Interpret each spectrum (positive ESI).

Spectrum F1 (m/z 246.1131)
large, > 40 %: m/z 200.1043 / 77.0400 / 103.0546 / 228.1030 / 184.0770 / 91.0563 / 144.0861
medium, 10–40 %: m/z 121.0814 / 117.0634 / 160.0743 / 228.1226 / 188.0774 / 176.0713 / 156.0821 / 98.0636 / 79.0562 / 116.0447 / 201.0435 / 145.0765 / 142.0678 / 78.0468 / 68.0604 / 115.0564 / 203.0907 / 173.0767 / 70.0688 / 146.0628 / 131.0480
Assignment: Losses from the precursor: H2O to 228.1030. Fragments with one fitting formula: 103.0546 C8H7+. Retention time: 13.6 min.

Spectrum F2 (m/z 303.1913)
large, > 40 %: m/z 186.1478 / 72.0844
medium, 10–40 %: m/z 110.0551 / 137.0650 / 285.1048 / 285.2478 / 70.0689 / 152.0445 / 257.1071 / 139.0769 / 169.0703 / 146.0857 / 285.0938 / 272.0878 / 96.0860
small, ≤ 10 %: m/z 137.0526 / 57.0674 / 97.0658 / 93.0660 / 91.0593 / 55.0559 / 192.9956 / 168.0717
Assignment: The ion is C14H27N2O5+. This ion alone may not settle the call. Some main peaks are unassigned, so the spectrum may be mixed. Retention time: 13.8 min.

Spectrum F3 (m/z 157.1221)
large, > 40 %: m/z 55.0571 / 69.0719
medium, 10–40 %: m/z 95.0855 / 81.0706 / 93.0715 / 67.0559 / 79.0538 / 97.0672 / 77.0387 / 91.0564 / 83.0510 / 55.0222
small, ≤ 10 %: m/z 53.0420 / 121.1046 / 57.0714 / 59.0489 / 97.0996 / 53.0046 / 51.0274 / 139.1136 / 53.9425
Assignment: The ion is C9H17O2+. This scan alone may not settle the call. Some main peaks are unassigned, so the spectrum may be mixed. Retention time: 13.6 min.

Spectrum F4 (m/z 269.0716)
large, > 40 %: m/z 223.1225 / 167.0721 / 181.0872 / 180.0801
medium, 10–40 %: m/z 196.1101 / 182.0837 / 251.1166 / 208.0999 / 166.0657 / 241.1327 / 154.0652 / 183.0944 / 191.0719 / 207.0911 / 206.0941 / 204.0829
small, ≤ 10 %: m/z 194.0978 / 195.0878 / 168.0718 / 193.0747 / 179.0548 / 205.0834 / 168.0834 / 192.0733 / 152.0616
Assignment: Reads as calcium adduct ion (CaC8H20NO4Cl+). Confidence 0.56. Retention time: 13.6 min.

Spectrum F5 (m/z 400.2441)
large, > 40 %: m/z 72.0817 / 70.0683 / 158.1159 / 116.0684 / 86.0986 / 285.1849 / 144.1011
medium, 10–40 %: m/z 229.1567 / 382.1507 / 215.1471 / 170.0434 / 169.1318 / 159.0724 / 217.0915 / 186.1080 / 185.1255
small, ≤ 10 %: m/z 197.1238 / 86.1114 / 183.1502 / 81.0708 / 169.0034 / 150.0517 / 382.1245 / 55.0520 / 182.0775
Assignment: Fragments: 183.1502 C10H19N2O+, 144.1011 C7H14NO2+, 72.0817 C4H10N+. Tentative composition C19H34N3O6+. Retention time: 13.6 min.

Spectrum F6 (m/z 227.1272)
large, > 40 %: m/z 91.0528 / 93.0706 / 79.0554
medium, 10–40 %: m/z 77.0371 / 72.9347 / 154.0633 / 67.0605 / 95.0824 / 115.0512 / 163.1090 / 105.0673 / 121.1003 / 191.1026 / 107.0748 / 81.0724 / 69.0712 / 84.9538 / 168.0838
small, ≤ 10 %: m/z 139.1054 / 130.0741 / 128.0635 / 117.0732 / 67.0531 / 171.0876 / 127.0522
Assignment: Tentative composition C12H19O4+. Retention time: 13.5 min.

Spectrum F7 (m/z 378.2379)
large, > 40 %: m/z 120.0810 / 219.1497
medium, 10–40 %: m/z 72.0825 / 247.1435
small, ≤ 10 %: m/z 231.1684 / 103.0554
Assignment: [M+H]+ of C20H31N3O4; a weak lead is Phe-Leu-Val, CC(C)CC(NC(=O)C(N)Cc1ccccc1)C(=O)NC(C(=O)O)C(C)C or something close to it. Confidence 0.52. Retention time: 13.8 min.

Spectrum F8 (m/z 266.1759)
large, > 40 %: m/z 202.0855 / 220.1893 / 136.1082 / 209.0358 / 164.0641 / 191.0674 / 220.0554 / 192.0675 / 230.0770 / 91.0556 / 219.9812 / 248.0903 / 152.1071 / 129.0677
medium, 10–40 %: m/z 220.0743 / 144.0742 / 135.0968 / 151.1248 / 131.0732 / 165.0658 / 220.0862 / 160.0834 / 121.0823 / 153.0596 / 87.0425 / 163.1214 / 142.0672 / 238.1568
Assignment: Tentative composition C15H24NO3+. This spectrum alone may not be enough to confirm it. Some main peaks are unassigned, so the spectrum may be mixed. Retention time: 13.8 min.

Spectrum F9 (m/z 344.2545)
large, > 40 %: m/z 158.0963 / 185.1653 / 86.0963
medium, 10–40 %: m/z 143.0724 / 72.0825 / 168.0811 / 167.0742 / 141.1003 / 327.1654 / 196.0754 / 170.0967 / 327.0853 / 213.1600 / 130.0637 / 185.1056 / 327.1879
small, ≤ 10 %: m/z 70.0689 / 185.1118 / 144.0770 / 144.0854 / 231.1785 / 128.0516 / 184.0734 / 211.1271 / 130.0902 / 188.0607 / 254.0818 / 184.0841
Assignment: Tentative composition C17H34N3O4+. This spectrum alone may not be enough to confirm it. Confidence 0.63. Retention time: 13.7 min.

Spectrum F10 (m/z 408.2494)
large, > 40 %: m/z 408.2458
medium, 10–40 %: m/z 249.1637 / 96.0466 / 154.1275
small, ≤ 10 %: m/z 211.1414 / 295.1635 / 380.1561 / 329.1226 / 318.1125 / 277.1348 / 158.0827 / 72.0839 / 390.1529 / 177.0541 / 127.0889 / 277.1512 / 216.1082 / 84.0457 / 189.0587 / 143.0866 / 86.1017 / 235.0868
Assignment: Tentative composition C21H34N3O5+. This scan alone may not settle the call. Retention time: 13.6 min.

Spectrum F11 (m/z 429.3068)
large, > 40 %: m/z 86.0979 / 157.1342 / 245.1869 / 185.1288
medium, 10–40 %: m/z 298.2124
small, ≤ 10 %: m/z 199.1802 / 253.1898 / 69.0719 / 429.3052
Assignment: Likely formula C21H40N4O5 ([M+H]+, ion C21H41N4O5+). Likely class: Polypeptides. Confidence 0.97. Retention time: 13.8 min.

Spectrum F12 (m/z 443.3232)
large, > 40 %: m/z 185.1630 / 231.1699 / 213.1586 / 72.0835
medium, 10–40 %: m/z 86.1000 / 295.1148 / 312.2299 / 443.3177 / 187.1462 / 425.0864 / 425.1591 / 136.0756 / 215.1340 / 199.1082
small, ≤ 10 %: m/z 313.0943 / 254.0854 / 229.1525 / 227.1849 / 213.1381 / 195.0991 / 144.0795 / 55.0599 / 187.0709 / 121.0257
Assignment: The ion is C22H43N4O5+. This scan alone may not settle the call. Retention time: 13.6 min.

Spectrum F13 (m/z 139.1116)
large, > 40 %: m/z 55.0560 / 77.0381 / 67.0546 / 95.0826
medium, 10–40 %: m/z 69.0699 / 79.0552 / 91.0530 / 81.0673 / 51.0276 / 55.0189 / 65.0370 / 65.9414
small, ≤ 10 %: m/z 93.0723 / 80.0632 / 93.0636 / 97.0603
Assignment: Likely formula C9H14O ([M+H]+, ion C9H15O+). Retention time: 13.6 min.

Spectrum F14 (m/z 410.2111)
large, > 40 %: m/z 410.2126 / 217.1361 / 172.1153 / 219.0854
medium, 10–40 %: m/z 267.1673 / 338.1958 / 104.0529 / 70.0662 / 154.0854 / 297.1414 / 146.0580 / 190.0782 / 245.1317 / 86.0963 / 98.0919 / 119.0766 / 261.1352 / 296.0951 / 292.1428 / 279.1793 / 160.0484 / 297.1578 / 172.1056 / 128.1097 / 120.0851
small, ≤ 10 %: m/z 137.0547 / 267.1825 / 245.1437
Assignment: Tentative composition C20H32N3O4S+. Confidence 0.57. Retention time: 13.6 min.
Candidates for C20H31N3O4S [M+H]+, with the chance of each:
  Met-Leu-Phe acetate salt, CSCCC(N)C(=O)NC(CC(C)C)C(=O)NC(Cc1ccccc1)C(=O)O (29%)
  Leu-Met-Phe, CSCCC(NC(=O)C(N)CC(C)C)C(=O)NC(Cc1ccccc1)C(=O)O (6%)
  Met-Ile-Phe, CCC(C)C(NC(=O)C(N)CCSC)C(=O)NC(Cc1ccccc1)C(=O)O (6%)
  not listed (59%)

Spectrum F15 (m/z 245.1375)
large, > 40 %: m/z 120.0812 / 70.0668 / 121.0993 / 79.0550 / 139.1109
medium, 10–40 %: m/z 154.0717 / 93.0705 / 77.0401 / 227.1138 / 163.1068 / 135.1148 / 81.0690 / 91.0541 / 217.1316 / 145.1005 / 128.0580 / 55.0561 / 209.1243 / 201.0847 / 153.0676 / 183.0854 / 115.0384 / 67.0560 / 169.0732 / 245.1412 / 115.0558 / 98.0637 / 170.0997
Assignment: Fragments with one fitting formula: 120.0812 C8H10N+, 93.0705 C7H9+, 79.0550 C6H7+. Often a marker: 120.0812 (phenylalanine immonium); isomers are possible. Retention time: 13.8 min.

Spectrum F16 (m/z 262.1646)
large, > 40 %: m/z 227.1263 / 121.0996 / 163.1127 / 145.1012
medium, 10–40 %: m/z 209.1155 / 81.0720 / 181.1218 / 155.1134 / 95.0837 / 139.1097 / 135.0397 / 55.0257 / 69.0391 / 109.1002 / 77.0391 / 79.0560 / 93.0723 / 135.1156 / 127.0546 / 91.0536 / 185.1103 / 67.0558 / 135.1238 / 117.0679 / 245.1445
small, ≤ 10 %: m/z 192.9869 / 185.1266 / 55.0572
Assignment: The ion is C12H24NO5+. Some main peaks are unassigned, so the spectrum may be mixed. Retention time: 13.8 min.

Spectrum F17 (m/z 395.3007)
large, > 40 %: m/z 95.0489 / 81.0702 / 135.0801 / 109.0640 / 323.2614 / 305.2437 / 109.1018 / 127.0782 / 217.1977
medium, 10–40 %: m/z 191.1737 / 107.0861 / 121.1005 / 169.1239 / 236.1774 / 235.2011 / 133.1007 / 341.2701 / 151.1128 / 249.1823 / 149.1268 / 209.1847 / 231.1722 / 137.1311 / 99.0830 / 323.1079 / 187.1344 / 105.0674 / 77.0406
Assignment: Losses from the precursor: 3 H2O to 341.2701. Fragments with one fitting formula: 109.1018 C8H13+, 107.0861 C8H11+, 81.0702 C6H9+. Retention time: 13.7 min.

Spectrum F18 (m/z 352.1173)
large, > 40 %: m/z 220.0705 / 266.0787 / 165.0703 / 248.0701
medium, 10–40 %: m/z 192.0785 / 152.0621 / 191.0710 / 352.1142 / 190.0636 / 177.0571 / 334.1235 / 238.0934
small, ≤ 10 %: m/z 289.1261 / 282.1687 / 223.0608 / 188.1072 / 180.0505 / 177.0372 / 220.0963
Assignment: Ranked ion formulas (unconfirmed): C12H22N3O7S+ (90% of fragment height). Losses from the precursor: C6H10O5 to 190.0636. Retention time: 13.8 min.

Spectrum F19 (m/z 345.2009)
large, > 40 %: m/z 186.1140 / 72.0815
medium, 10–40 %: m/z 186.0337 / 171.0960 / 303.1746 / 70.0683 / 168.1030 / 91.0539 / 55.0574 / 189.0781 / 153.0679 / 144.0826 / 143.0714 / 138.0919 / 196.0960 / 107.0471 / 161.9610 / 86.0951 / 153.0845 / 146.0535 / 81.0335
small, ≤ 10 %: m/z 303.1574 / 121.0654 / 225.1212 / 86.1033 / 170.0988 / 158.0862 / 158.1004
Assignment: Fragments with one fitting formula: 138.0919 C8H12NO+, 91.0539 C7H7+, 72.0815 C4H10N+. Often a marker: 91.0539 (benzyl or tropylium); isomers are possible. Retention time: 13.6 min.

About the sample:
Source given for the study: vinegar
MS platform: Agilent 5977B,  TripleTOF5600
Sample metadata: material: commercial vinegar
Study: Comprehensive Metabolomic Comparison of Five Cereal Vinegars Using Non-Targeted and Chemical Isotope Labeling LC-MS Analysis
Keywords: GC-MS, LC-MS
Repository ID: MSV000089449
